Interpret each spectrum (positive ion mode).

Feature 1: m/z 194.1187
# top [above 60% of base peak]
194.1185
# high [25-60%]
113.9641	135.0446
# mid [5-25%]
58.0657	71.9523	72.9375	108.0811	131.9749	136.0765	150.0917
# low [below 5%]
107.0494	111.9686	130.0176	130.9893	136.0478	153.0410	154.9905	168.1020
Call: [M]+ of C11H16NO2; best candidate, uncertain: (4-carboxyphenyl)methyl-trimethylazanium, C[N+](C)(C)Cc1ccc(C(=O)O)cc1. Observed at 2.6 min.
Annotated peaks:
  194.1185 C11H16NO2+ (precursor)
  168.1020 C9H14NO2+
  150.0917 C9H12NO+
  136.0765 C8H10NO+
  135.0446 C8H7O2+
  108.0811 C7H10N+
  107.0494 C7H7O+
  58.0657 C3H8N+
Ranked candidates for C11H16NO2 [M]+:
  (4-carboxyphenyl)methyl-trimethylazanium, C[N+](C)(C)Cc1ccc(C(=O)O)cc1, p=0.58
  not listed, p=0.42

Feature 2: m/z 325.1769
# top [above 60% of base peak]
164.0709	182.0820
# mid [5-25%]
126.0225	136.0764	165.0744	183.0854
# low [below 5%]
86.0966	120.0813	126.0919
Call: Ion formula probably C16H25N2O5+. This spectrum alone may not be enough to confirm it. Observed at 2.6 min.
Annotated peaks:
  182.0820 C9H12NO3+
  164.0709 C9H10NO2+
  136.0764 C8H10NO+
  126.0919 C7H12NO+

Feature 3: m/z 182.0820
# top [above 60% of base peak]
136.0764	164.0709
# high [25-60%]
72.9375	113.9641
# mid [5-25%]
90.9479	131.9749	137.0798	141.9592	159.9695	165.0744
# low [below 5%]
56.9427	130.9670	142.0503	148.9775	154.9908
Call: Ion formula probably C9H12NO3+. Observed at 2.6 min.
Annotated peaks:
  164.0709 C9H10NO2+
  136.0764 C8H10NO+
Ranked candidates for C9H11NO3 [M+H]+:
  Tyrosine, NC(Cc1ccc(O)cc1)C(=O)O, p=0.12
  not listed, p=0.88

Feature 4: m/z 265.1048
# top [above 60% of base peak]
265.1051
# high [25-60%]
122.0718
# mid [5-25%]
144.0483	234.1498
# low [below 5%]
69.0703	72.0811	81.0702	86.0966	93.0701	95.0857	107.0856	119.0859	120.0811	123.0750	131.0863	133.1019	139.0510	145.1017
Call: The ion is C12H18NaO5+. This ion alone may not settle the call. Observed at 2.6 min.

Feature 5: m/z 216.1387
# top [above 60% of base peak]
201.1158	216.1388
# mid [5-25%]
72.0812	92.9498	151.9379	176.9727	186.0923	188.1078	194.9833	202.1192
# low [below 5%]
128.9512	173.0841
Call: Ion C14H18NO+, likely [M+H]+ of C14H17NO; structure open. Observed at 2.6 min.
Annotated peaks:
  216.1388 C14H18NO+ (precursor)
  201.1158 C13H15NO+•
  188.1078 C12H14NO+
  186.0923 C12H12NO+
  72.0812 C4H10N+
Ranked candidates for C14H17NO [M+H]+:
  6-methoxy-4a-methyl-1,2,3,4-tetrahydrocarbazole, COc1ccc2c(c1)C1(C)CCCCC1=N2, p=0.06
  7-methoxy-9-methyl-1,2,3,4-tetrahydrocarbazole, COc1ccc2c3c(n(C)c2c1)CCCC3, p=0.05
  8-methoxy-5-methyl-2,3,4,9-tetrahydro-1H-carbazole, COc1ccc(C)c2c3c([nH]c12)CCCC3, p=0.05
  COc1cc2c3c(c1)c(C)c(C)n3CCC2, p=0.04
  8-methoxy-9-methyl-1,2,3,4-tetrahydrocarbazole, COc1cccc2c3c(n(C)c12)CCCC3, p=0.04
  not listed, p=0.76

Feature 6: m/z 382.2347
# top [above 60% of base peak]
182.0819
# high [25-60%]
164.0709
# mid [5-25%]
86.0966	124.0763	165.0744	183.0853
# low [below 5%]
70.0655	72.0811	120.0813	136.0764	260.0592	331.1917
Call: Low-mass fragments fit 124.0763 C7H10NO+, 86.0966 C5H12N+. Candidate ion formulas, none certain: C19H32N3O5+ 0.41. Observed at 2.6 min.

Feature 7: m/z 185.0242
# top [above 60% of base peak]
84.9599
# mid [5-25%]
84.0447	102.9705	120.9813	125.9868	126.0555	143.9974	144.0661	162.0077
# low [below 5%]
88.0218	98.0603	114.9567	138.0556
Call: Probably not a sample metabolite as such: calcium adduct ion, CaC5H9N2O3+. Observed at 2.6 min.

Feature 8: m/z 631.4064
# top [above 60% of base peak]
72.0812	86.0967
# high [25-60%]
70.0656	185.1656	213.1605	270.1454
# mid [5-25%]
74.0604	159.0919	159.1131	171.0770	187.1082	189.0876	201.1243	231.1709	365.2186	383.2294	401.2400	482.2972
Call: [M+H]+ of C29H54N6O9; a weak lead is CC(C)CC(N)C(=O)NC(C(=O)NC(C(=O)NC(C(=O)NC(CO)C(=O)NC(CC(C)C)C(=O)O)C(C)C)C(C)O)C(C)C or something close to it. Observed at 2.6 min.
Annotated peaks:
  482.2972 C23H40N5O6+
  401.2400 C18H33N4O6+
  270.1454 C12H20N3O4+
  231.1709 C11H23N2O3+
  213.1605 C11H21N2O2+
  201.1243 C9H17N2O3+
  189.0876 C7H13N2O4+
  187.1082 C8H15N2O3+
  185.1656 C10H21N2O+
  171.0770 C7H11N2O3+
  159.1131 C7H15N2O2+
  159.0919 C10H11N2+
  86.0967 C5H12N+
  74.0604 C3H8NO+
  72.0812 C4H10N+
  70.0656 C4H8N+

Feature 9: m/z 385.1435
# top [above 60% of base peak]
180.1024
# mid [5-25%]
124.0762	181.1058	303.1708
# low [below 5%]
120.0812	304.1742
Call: Candidate ion formulas, none certain: C17H25N2O6S+ 0.73. Top candidate: [M+H]+ of C17H24N2O6S. Assuming C17H25N2O6S+: assigned ions: 303.1708 C17H23N2O3+, 180.1024 C10H14NO2+, 124.0762 C7H10NO+, 120.0812 C8H10N+. Observed at 2.6 min.

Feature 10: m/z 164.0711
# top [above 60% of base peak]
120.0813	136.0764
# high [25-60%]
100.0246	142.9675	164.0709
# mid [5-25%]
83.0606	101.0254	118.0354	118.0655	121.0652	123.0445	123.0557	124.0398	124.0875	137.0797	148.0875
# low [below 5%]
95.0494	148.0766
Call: [M+H-H2O]+ of C9H11NO3; best candidate, uncertain: Tyrosine, NC(Cc1ccc(O)cc1)C(=O)O. Observed at 2.7 min.
Annotated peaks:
  164.0709 C9H10NO2+ (precursor)
  136.0764 C8H10NO+
  124.0398 C6H6NO2+
  123.0445 C7H7O2+
  121.0652 C8H9O+
  120.0813 C8H10N+
  118.0655 C8H8N+
Ranked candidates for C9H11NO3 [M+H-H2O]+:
  Tyrosine, NC(Cc1ccc(O)cc1)C(=O)O, p=0.64
  not listed, p=0.36

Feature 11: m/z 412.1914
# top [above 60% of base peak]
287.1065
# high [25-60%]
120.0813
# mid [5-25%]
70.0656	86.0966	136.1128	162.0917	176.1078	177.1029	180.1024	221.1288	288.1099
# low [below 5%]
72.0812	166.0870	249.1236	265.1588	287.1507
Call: Low-mass fragments fit 136.1128 C9H14N+, 120.0813 C8H10N+, 86.0966 C5H12N+, 70.0656 C4H8N+. Possible markers: 120.0813 (phenylalanine immonium). Candidate ion formulas, none certain: C19H30N3O5S+ 0.15. Observed at 2.7 min.

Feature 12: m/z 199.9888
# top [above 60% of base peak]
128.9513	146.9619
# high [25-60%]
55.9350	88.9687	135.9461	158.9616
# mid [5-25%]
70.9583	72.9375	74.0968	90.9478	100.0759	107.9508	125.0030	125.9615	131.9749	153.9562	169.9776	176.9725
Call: Likely inorganic or metal-containing ion. Observed at 2.7 min.

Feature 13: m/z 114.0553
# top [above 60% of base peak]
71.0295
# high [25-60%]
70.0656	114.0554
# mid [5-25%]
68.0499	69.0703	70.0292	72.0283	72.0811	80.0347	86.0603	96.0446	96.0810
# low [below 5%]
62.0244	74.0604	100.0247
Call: The ion is C5H8NO2+. This ion alone may not settle the call. Much of the strong signal is not assigned to this ion. Observed at 2.7 min.

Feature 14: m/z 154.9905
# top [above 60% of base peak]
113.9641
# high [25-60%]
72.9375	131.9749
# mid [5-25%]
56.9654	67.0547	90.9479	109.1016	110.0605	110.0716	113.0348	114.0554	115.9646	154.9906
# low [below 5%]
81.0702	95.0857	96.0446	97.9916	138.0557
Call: Likely inorganic or metal-containing ion. Observed at 2.7 min.

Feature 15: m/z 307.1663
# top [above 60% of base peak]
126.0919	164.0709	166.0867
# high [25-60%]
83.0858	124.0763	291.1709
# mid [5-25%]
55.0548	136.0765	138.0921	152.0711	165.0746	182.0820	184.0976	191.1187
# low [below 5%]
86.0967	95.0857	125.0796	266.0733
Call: Ion formula probably C16H23N2O4+. This spectrum alone may not be enough to confirm it. Observed at 2.7 min.
Annotated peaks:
  191.1187 C11H15N2O+
  184.0976 C9H14NO3+
  182.0820 C9H12NO3+
  166.0867 C9H12NO2+
  164.0709 C9H10NO2+
  152.0711 C8H10NO2+
  138.0921 C8H12NO+
  136.0765 C8H10NO+
  126.0919 C7H12NO+
  124.0763 C7H10NO+
  83.0858 C6H11+
  55.0548 C4H7+

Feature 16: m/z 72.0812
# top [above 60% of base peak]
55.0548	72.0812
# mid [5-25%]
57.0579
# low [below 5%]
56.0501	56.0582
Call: Ion formula probably C4H10N+. Possibly formed in the source. Observed at 2.7 min.
Annotated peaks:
  72.0812 C4H10N+ (precursor)
  55.0548 C4H7+

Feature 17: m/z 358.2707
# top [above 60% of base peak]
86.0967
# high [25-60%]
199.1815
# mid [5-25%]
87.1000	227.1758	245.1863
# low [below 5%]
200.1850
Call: Ion C18H36N3O4+, likely [M+H]+ of C18H35N3O4; structure open. Observed at 2.7 min.
Annotated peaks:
  245.1863 C12H25N2O3+
  227.1758 C12H23N2O2+
  199.1815 C11H23N2O+
  86.0967 C5H12N+
Ranked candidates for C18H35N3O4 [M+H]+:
  Leu-leu-leu, CC(C)CC(N)C(=O)NC(CC(C)C)C(=O)NC(CC(C)C)C(=O)O, p=0.15
  Ile-Ile-Ile, CCC(C)C(N)C(=O)NC(C(=O)NC(C(=O)O)C(C)CC)C(C)CC, p=0.04
  not listed, p=0.81

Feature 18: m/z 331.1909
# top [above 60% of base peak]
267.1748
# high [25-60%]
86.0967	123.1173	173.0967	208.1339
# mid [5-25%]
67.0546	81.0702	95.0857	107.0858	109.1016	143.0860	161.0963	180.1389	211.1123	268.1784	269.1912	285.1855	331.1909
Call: Mass differences fit CH2O2 to 285.1855, CH2O2 + H2O to 267.1748. Low-mass fragments fit 143.0860 C11H11+, 123.1173 C9H15+, 109.1016 C8H13+, 107.0858 C8H11+, 95.0857 C7H11+, 86.0967 C5H12N+, 81.0702 C6H9+, 67.0546 C5H7+. Possible markers: 86.0967 (leucine or isoleucine immonium). Observed at 2.7 min.

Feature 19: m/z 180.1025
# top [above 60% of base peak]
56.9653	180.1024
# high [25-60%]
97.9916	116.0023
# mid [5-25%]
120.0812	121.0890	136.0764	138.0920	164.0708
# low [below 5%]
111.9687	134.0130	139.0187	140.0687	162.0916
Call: Ion formula probably C10H14NO2+. Much of the strong signal is not assigned to this ion. Observed at 2.7 min.

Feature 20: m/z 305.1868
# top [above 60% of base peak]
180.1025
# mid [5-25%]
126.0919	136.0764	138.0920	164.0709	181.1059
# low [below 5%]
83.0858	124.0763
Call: The ion is C17H25N2O3+. A better scan would help confirm this. Observed at 2.8 min.
Annotated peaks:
  180.1025 C10H14NO2+
  164.0709 C9H10NO2+
  138.0920 C8H12NO+
  136.0764 C8H10NO+
  126.0919 C7H12NO+
  124.0763 C7H10NO+

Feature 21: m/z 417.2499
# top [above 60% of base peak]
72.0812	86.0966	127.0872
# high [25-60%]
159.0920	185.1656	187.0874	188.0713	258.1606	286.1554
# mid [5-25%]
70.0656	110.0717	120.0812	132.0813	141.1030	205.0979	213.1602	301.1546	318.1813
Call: [M+H]+ of C22H32N4O4; a weak lead is CC(C)CC(NC(=O)C(N)C(C)C)C(=O)NC(Cc1c[nH]c2ccccc12)C(=O)O or something close to it. Likely class: Polypeptides. Observed at 2.8 min.
Annotated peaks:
  318.1813 C17H24N3O3+
  301.1546 C17H21N2O3+
  286.1554 C16H20N3O2+
  258.1606 C15H20N3O+
  213.1602 C11H21N2O2+
  205.0979 C11H13N2O2+
  188.0713 C11H10NO2+
  187.0874 C11H11N2O+
  185.1656 C10H21N2O+
  159.0920 C10H11N2+
  141.1030 C7H13N2O+
  132.0813 C9H10N+
  127.0872 C6H11N2O+
  120.0812 C8H10N+
  110.0717 C5H8N3+
  86.0966 C5H12N+
  72.0812 C4H10N+
  70.0656 C4H8N+
Ranked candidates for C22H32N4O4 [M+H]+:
  CC(C)CC(NC(=O)C(N)C(C)C)C(=O)NC(Cc1c[nH]c2ccccc12)C(=O)O, p=0.14
  CCC(C)C(NC(=O)C(N)C(C)C)C(=O)NC(Cc1c[nH]c2ccccc12)C(=O)O, p=0.05
  not listed, p=0.81

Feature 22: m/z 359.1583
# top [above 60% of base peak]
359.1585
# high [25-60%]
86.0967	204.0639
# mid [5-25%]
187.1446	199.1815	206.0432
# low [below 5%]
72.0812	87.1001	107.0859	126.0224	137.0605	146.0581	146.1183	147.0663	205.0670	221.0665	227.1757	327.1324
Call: Ion C17H24N2NaO5+, likely [M+Na]+ of C17H24N2O5; structure open. Observed at 2.8 min.
Annotated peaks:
  359.1585 C17H24N2NaO5+ (precursor)
  327.1324 C16H20N2NaO4+
  206.0432 C8H9NNaO4+
  204.0639 C9H11NNaO3+
  187.1446 C9H19N2O2+
  147.0663 C6H11O4+
  146.1183 C7H16NO2+
  146.0581 C7H9NNaO+
  137.0605 C8H9O2+
  107.0859 C8H11+
  86.0967 C5H12N+
  72.0812 C4H10N+

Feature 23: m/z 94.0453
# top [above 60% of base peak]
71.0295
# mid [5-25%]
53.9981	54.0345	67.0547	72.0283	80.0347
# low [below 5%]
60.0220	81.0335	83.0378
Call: No confident match or formula. Observed at 2.8 min.

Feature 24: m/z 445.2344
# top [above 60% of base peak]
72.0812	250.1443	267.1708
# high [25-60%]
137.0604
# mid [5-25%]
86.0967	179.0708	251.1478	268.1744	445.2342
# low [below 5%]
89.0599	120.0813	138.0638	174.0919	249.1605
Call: [M+H]+ of C24H32N2O6; best candidate, uncertain: JBIR-94, COc1cc(CCC(=O)NCCCCNC(=O)CCc2ccc(O)c(OC)c2)ccc1O. Likely class: Phenols. Observed at 2.8 min.
Annotated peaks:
  445.2342 C24H33N2O6+ (precursor)
  267.1708 C14H23N2O3+
  250.1443 C14H20NO3+
  249.1605 C14H21N2O2+
  179.0708 C10H11O3+
  137.0604 C8H9O2+
  120.0813 C8H10N+
  86.0967 C5H12N+
  72.0812 C4H10N+
Ranked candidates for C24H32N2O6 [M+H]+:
  JBIR-94, COc1cc(CCC(=O)NCCCCNC(=O)CCc2ccc(O)c(OC)c2)ccc1O, p=0.69
  not listed, p=0.31

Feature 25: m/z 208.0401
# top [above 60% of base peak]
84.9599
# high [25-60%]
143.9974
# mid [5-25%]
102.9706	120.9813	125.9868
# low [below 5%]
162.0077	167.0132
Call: Probably not a sample metabolite as such: calcium adduct ion, CaC7H10N3O2+. Observed at 2.8 min.

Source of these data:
Species: Mus musculus
MS platform: Q Exactive
Study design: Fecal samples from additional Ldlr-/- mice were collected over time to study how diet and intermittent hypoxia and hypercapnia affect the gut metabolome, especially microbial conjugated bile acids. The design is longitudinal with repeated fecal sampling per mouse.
Sample: material: feces
Dataset: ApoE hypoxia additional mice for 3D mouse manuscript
Keywords: bile acids, murine
